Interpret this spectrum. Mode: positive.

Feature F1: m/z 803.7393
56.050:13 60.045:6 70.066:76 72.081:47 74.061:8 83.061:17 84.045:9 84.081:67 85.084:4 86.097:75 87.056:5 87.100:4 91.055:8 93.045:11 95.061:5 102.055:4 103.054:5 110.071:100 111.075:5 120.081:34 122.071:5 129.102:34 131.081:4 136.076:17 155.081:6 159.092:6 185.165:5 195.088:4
By mass alone: 159.092 C10H11N2+, 120.081 C8H10N+, 110.071 C5H8N3+, 103.054 C8H7+, 93.045 C5H5N2+, 91.055 C7H7+, 86.097 C5H12N+, 84.081 C5H10N+, 84.045 C4H6NO+, 83.061 C4H7N2+, 74.061 C3H8NO+, 72.081 C4H10N+, 70.066 C4H8N+, 60.045 C2H6NO+, 56.050 C3H6N+. Often a marker: 120.081 (phenylalanine immonium), 110.071 (histidine immonium), 86.097 (leucine or isoleucine immonium); isomers are possible. RT 167 s.

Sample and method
Sample origin: Golden Syrian hamster
Instrument: Q Exactive Plus
Treatment: antibiotics
Material: spleen
Health: infected with Leishmania donovani
Method: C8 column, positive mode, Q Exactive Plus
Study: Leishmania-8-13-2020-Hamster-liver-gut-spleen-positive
